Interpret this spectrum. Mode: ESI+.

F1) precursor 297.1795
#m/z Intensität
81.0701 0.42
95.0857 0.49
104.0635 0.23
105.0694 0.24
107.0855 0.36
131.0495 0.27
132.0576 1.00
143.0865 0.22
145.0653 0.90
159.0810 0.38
Tentative composition C20H25O2+. Retention 11.6 min.
Peak formulas, by exact mass: 159.0810 C11H11O+; 145.0653 C10H9O+; 143.0865 C11H11+; 131.0495 C9H7O+; 107.0855 C8H11+; 105.0694 C8H9+; 95.0857 C7H11+; 81.0701 C6H9+

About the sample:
Organism: Eremophila obliquisepala
MS platform: micrOTOF-Q II
Phylogenetic clade: h12
Material: leaf extract
Setting: eremean
Project: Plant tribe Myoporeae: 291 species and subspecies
